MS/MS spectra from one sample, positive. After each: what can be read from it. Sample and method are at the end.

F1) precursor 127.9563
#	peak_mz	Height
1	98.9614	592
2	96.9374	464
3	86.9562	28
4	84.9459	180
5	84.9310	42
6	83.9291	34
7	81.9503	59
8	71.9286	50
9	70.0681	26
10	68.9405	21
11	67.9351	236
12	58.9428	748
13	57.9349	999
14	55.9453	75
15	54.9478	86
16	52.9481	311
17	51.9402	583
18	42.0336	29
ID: Reads as inorganic or metal-containing ion.

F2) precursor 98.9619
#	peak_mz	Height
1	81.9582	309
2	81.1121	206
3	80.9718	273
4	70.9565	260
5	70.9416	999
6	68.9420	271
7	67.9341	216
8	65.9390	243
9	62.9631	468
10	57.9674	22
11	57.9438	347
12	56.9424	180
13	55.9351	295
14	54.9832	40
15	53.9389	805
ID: Reads as inorganic or metal-containing ion.

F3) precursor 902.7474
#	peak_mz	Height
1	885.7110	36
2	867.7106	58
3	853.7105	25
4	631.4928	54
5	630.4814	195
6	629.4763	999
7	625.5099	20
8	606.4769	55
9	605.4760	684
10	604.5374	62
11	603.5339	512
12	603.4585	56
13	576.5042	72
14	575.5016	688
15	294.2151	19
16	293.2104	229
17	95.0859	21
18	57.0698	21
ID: Ion formula probably C55H100NO8+.
Annotated peaks: 631.4928: C39H67O6+ | 629.4763: C39H65O6+ | 605.4760: C37H65O6+ | 603.5339: C39H71O4+ | 575.5016: C37H67O4+ | 293.2104: C18H29O3+

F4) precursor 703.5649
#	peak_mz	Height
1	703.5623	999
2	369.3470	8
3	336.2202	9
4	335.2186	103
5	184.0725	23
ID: Ion formula probably C45H76NaO4+.
Annotated peaks: 703.5623: precursor | 335.2186: C18H32NaO4+ | 184.0725: C9H12O4+•

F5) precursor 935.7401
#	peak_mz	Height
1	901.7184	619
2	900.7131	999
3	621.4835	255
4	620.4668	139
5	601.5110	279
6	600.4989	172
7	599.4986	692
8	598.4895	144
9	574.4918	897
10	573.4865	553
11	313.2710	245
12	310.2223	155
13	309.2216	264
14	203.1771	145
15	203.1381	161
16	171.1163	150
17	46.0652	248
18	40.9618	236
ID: By mass alone: 171.1163 C13H15+, 46.0652 C2H8N+.

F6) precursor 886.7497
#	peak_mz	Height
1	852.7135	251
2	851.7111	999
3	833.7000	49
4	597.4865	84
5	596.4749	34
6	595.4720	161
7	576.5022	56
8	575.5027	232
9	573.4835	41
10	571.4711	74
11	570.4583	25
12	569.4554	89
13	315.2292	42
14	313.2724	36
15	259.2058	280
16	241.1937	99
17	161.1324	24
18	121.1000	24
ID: Ion formula probably C55H100NO7+.
Annotated peaks: 851.7111: C55H95O6+ (H2O + NH3 lost) | 833.7000: C55H93O5+ (2 H2O + NH3 lost) | 597.4865: C39H65O4+ | 575.5027: C37H67O4+ | 571.4711: C37H63O4+ | 569.4554: C37H61O4+ | 259.2058: C18H27O+

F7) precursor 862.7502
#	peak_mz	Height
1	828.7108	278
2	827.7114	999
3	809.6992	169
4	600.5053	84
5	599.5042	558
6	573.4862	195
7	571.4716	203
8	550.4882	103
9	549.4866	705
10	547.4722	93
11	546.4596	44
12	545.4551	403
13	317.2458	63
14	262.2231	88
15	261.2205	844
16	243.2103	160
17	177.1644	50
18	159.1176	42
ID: Ion C53H100NO7+, likely [M+NH4]+ of C53H96O7; structure open. Class: Glycerolipids.
Annotated peaks: 827.7114: C53H95O6+ (H2O + NH3 lost) | 809.6992: C53H93O5+ (2 H2O + NH3 lost) | 573.4862: C37H65O4+ | 549.4866: C35H65O4+ | 547.4722: C35H63O4+ | 545.4551: C35H61O4+ | 261.2205: C18H29O+ | 243.2103: C18H27+ | 177.1644: C13H21+ | 159.1176: C12H15+

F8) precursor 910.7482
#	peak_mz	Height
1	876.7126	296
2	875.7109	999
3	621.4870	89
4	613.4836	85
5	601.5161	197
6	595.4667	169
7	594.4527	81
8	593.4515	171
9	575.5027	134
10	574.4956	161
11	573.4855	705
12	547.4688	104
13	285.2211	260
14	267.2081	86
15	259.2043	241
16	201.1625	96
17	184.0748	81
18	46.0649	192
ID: Ion C57H100NO7+, likely [M+NH4]+ of C57H96O7; structure open. A better scan would help confirm this.
Annotated peaks: 875.7109: C57H95O6+ (H2O + NH3 lost) | 621.4870: C41H65O4+ | 613.4836: C39H65O5+ | 575.5027: C37H67O4+ | 574.4956: C37H66O4+• | 573.4855: C37H65O4+ | 285.2211: C20H29O+ | 184.0748: C12H10NO+

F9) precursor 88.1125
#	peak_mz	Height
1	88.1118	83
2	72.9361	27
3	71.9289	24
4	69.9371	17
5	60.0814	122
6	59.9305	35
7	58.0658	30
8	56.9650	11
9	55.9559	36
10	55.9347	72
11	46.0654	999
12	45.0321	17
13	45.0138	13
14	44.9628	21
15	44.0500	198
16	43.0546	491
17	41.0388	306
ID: Ion C5H14N+, likely [M+H]+ of C5H13N; structure open.
Structure candidates for C5H13N [M+H]+, most likely first: N-ethylpropan-1-amine, CCCNCC 0.16 | N,N-dimethylpropan-1-amine, CCCN(C)C 0.08 | N-ethylpropan-2-amine, CCNC(C)C 0.04 | methanidyl-methyl-propan-2-ylazanium, [CH2-][NH+](C)C(C)C 0.03 | none of these 0.69
Annotated peaks: 88.1118: precursor | 60.0814: C3H10N+ (C2H4 lost) | 46.0654: C2H8N+ (C3H6 lost) | 44.0500: C2H6N+ (C3H8 lost) | 43.0546: C3H7+ (C2H7N lost) | 41.0388: C3H5+ (C2H9N lost)

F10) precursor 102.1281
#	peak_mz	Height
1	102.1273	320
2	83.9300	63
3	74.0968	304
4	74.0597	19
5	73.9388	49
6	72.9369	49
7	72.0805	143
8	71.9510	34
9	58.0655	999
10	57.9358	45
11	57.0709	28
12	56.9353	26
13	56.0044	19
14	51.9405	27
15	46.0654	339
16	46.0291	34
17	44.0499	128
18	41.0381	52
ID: Likely Triethylamine, CCN(CC)CC (C6H15N, [M+H]+).
Structure candidates for C6H15N [M+H]+, most likely first: Triethylamine, CCN(CC)CC 0.80 | none of these 0.20
Annotated peaks: 102.1273: precursor | 74.0968: C4H12N+ (C2H4 lost) | 72.0805: C4H10N+ (C2H6 lost) | 58.0655: C3H8N+ (C3H8 lost) | 46.0654: C2H8N+ (C4H8 lost) | 44.0499: C2H6N+ (C4H10 lost) | 41.0381: C3H5+ (C3H11N lost)

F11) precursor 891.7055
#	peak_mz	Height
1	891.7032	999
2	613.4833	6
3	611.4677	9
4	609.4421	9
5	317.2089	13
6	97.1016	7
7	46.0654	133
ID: The ion is C55H96NaO7+. Another ion of the same compound would help confirm this.

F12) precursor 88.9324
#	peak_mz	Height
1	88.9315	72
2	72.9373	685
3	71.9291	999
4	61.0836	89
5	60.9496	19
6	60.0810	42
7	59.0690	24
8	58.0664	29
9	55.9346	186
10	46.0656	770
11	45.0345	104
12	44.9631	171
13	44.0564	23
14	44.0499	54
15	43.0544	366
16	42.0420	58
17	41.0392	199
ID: Likely iron adduct ion: FeHO2+.

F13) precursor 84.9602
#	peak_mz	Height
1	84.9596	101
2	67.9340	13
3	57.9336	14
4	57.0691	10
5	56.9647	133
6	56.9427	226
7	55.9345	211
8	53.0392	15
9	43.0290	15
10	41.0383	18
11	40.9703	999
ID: Reads as inorganic or metal-containing ion.

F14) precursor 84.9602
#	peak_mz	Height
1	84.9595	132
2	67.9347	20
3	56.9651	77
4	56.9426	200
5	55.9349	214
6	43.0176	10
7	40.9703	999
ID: Reads as inorganic or metal-containing ion.

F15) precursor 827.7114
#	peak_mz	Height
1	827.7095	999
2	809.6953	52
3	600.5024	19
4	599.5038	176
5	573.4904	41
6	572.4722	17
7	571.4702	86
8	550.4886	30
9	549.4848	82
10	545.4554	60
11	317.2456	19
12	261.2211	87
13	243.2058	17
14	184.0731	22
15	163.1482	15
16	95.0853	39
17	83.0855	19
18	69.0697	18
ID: By mass alone: 163.1482 C12H19+, 95.0853 C7H11+, 83.0855 C6H11+, 69.0697 C5H9+.

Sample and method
Species: Homo sapiens
Acquired on: 6545 Q-TOF LC/MS
Dose: 40 uL injection
Data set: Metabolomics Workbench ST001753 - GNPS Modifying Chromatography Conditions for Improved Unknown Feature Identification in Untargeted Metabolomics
